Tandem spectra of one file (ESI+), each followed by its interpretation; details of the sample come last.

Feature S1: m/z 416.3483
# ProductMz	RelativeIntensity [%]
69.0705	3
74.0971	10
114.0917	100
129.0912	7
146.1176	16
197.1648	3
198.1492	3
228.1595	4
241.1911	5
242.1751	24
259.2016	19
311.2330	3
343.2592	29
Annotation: Ranked ion formulas (unconfirmed): C22H46N3O4+ (53% of fragment height). Fragments with one fitting formula: 146.1176 C7H16NO2+, 129.0912 C7H13O2+, 114.0917 C6H12NO+, 74.0971 C4H12N+. RT 370 s.

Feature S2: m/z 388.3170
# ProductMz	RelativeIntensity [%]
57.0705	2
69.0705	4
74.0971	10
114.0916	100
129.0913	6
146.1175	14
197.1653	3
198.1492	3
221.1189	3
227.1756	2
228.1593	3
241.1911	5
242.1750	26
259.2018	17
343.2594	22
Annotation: Losses from the precursor: C2H7N to 343.2594. Fragments with one fitting formula: 129.0913 C7H13O2+, 114.0916 C6H12NO+, 74.0971 C4H12N+. RT 370 s.

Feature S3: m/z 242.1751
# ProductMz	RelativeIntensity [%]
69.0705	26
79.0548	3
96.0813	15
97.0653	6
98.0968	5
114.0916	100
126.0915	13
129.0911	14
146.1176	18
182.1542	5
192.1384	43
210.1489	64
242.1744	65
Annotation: Losses from the precursor: CH4O to 210.1489. Fragments with one fitting formula: 146.1176 C7H16NO2+, 129.0911 C7H13O2+, 126.0915 C7H12NO+, 114.0916 C6H12NO+, 97.0653 C6H9O+, 96.0813 C6H10N+, 69.0705 C5H9+. RT 370 s.

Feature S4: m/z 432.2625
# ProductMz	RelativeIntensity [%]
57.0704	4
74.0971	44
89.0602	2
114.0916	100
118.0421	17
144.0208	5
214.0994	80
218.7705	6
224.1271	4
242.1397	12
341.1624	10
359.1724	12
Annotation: Fragments with one fitting formula: 114.0916 C6H12NO+, 74.0971 C4H12N+. RT 372 s.

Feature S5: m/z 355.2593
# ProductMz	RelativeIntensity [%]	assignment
69.0706	10	C5H9+
74.0972	3
79.0547	2
84.0817	2
93.0705	2
96.0813	14	C6H10N+
97.0653	4	C6H9O+
98.0970	5	C6H12N+
112.0763	2
114.0917	22	C6H12NO+
119.0859	2
126.0916	14	C7H12NO+
129.0914	12	C7H13O2+
142.0867	3
146.1177	13	C7H16NO2+
147.1172	3
175.1125	4
182.1543	5	C11H20NO+
192.1384	56	C12H18NO+
209.1651	20	C12H21N2O+
210.1256	2
210.1491	100	C12H20NO2+
218.0434	2
218.0691	3
309.1486	2
309.1843	2
323.2327	3
355.2596	30	C19H35N2O4+ precursor
Annotation: Ion C19H35N2O4+, likely [M+H]+ of C19H34N2O4; structure open. RT 373 s.
Chance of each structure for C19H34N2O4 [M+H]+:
COC(=O)CCCCCNC(=O)CCCCCN1CCCCCC1=O (in silico) (0.10)
none of these (0.90)

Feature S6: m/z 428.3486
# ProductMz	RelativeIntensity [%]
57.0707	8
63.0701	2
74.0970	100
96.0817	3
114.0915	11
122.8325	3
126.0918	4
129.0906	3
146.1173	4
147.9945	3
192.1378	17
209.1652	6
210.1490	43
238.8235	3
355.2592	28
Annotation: Ranked ion formulas (unconfirmed): C23H46N3O4+ (53% of fragment height). Fragments with one fitting formula: 114.0915 C6H12NO+, 74.0970 C4H12N+. RT 373 s.

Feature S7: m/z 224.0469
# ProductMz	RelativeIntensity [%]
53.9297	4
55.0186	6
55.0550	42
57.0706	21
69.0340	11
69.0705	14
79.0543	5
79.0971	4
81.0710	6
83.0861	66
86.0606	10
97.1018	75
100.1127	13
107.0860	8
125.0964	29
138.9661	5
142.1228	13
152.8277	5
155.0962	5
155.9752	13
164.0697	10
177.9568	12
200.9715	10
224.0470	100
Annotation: Fragments with one fitting formula: 107.0860 C8H11+, 86.0606 C4H8NO+, 79.0543 C6H7+, 69.0705 C5H9+, 69.0340 C4H5O+. RT 375 s.

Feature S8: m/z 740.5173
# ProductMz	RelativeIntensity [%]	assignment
69.0706	5	C5H9+
74.0968	5	C4H12N+
96.0812	14	C6H10N+
114.0917	100	C6H12NO+
129.0913	6	C7H13O2+
146.1179	8	C7H16NO2+
183.2290	3
209.1641	16	C10H19N5+•
227.1755	6	C12H23N2O2+
228.1602	13	C12H22NO3+
241.1912	3
242.1754	39	C13H24NO3+
257.0289	3
259.2021	8	C13H27N2O3+
322.2478	7
341.2437	9
354.2765	6	C19H36N3O3+
355.2592	22	C17H33N5O3+•
372.2860	10	C19H38N3O4+
419.1282	3
432.7731	3
467.3615	5	C25H47N4O4+
468.3444	17	C25H46N3O5+
485.3707	10	C25H49N4O5+
580.4473	5
581.4272	16
740.5128	9	C38H70N5O9+ precursor
Annotation: Tentatively COC(=O)CCCCCNC(=O)CCCCCNC(=O)CCCCCNC(=O)CCCCCNC(=O)CCCCCNC(=O)CCCCC(=O)OC or a related isomer (C38H69N5O9, [M+H]+). Class: Fatty Acyls. RT 375 s.
Chance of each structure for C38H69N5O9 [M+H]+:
COC(=O)CCCCCNC(=O)CCCCCNC(=O)CCCCCNC(=O)CCCCCNC(=O)CCCCCNC(=O)CCCCC(=O)OC (0.41)
none of these (0.59)

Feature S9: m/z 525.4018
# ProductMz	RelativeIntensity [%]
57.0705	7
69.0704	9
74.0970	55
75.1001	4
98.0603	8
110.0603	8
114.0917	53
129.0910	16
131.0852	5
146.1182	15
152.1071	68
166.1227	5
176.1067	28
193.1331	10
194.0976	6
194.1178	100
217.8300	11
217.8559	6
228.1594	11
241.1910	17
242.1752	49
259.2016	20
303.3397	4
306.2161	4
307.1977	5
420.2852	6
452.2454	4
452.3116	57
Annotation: Fragments with one fitting formula: 152.1071 C9H14NO+, 146.1182 C7H16NO2+, 114.0917 C6H12NO+, 110.0603 C6H8NO+, 98.0603 C5H8NO+, 74.0970 C4H12N+, 69.0704 C5H9+, 57.0705 C4H9+. RT 376 s.

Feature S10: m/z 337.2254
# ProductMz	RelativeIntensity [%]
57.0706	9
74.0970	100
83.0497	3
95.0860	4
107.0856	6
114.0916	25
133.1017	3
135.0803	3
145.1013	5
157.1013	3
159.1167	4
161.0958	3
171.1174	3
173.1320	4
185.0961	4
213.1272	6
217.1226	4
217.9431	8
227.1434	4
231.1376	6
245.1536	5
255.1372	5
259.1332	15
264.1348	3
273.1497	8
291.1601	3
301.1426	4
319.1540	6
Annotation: Fragments with one fitting formula: 114.0916 C6H12NO+, 107.0856 C8H11+, 74.0970 C4H12N+. RT 377 s.

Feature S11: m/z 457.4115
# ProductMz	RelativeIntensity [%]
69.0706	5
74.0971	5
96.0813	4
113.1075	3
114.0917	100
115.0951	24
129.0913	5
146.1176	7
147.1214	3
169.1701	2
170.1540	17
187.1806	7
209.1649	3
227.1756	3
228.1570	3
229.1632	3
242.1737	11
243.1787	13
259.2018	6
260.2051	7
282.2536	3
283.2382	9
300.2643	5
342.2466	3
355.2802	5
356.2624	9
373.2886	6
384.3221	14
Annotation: Ranked ion formulas (unconfirmed): C25H53N4O3+ (34% of fragment height). Fragments with one fitting formula: 146.1176 C7H16NO2+, 129.0913 C7H13O2+, 114.0917 C6H12NO+, 69.0706 C5H9+. RT 377 s.

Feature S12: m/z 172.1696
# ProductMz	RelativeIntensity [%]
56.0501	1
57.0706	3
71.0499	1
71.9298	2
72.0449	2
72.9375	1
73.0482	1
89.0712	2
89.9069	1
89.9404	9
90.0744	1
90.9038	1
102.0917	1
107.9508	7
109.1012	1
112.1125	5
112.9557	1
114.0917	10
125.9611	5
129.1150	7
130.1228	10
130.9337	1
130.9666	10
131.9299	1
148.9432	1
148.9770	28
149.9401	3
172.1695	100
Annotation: Best ion formula, uncertain: C10H22NO+. RT 379 s.

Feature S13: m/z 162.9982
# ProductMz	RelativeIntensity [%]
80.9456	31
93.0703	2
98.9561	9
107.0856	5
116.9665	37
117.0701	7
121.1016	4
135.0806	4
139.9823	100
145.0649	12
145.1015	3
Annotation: Likely inorganic or metal-containing ion. RT 379 s.

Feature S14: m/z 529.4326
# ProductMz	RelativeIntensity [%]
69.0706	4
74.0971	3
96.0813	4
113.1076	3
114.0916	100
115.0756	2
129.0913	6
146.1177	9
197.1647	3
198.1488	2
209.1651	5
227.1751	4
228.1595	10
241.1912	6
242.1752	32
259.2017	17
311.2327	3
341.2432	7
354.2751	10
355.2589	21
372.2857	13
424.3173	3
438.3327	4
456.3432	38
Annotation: Fragments with one fitting formula: 146.1177 C7H16NO2+, 129.0913 C7H13O2+, 114.0916 C6H12NO+. RT 379 s.

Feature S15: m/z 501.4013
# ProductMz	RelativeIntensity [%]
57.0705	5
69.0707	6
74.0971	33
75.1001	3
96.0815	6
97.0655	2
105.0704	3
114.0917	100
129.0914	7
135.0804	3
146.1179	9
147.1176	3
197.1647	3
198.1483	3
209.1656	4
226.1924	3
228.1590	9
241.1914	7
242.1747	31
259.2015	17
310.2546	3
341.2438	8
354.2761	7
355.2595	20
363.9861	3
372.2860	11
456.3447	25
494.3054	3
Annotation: Ranked ion formulas (unconfirmed): C26H53N4O5+ (88% of fragment height). Losses from the precursor: C2H7N to 456.3447. Fragments with one fitting formula: 146.1179 C7H16NO2+, 129.0914 C7H13O2+, 114.0917 C6H12NO+, 96.0815 C6H10N+, 74.0971 C4H12N+. RT 380 s.

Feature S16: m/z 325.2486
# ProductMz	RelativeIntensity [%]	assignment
67.0549	25	C5H7+
79.0548	18	C6H7+
81.0705	42	C6H9+
93.0704	36	C7H9+
95.0860	35	C7H11+
105.0703	24	C8H9+
107.0859	25	C8H11+
119.0859	25	C9H11+
121.1014	38	C9H13+
131.0857	23	C10H11+
133.1013	43	C10H13+
135.1169	37	C10H15+
145.1012	29	C11H13+
147.1169	48	C11H15+
159.1170	21	C12H15+
161.0963	37	C11H13O+
163.1120	21	C11H15O+
171.1169	32	C13H15+
175.1118	39	C12H15O+
189.1274	23
227.1796	29	C17H23+ (loss of CH10N2O3)
237.1638	29
245.1898	19
255.1744	62
272.2010	32	C18H26NO+ (loss of 2 H2O + NH3)
273.1849	100
290.2116	47	C18H28NO2+ (loss of H2O + NH3)
291.1954	41
Annotation: Ion C18H33N2O3+, likely [M+H]+ of C18H32N2O3; structure open. This scan alone may not settle the call. RT 380 s.

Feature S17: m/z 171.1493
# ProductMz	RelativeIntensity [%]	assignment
55.0550	20	C4H7+
67.0548	2
69.0707	2
71.9299	2
72.0451	86	C3H6NO+ (loss of C6H13N)
79.0547	3
81.0701	2
83.0862	29	C6H11+ (loss of C3H8N2O)
89.0715	100	C3H9N2O+ (loss of C6H10)
89.9403	10
97.1015	6	C7H13+ (loss of C2H6N2O)
107.0862	2
107.9507	11
125.9612	6
128.0623	3
130.9668	10
143.0858	10
148.0184	2
148.9771	35
156.0932	14
171.1493	90	C9H19N2O+ precursor
Annotation: Ion C9H19N2O+, likely [M+H]+ of C9H18N2O; structure open. RT 380 s.
Chance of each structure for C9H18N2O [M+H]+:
3-Cyclohexyl-1,1-dimethylurea, CN(C)C(=O)NC1CCCCC1 (0.49)
none of these (0.51)

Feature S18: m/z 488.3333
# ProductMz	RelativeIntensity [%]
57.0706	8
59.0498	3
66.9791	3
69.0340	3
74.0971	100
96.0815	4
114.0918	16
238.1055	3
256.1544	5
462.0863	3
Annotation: Ranked ion formulas (unconfirmed): C24H46N3O7+ (72% of fragment height). Fragments with one fitting formula: 114.0918 C6H12NO+, 74.0971 C4H12N+. RT 381 s.

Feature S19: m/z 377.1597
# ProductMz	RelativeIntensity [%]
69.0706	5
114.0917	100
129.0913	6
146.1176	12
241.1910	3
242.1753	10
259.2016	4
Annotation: The ion is C20H25O7+. This scan alone may not settle the call. Much of the strong signal is not assigned to this ion. RT 382 s.

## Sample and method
Source given for the study: environmental samples
MS platform: Q Exactive HF
Study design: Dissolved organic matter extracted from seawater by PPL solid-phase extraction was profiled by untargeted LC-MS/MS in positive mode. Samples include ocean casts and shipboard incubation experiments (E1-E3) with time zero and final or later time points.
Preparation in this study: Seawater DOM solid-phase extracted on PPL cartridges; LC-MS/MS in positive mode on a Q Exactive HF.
Extract: PPL solid-phase extraction
Material: seawater dissolved organic matter
Setting: ocean cast 12
Method: LC-MS/MS positive mode, Q Exactive HF
Data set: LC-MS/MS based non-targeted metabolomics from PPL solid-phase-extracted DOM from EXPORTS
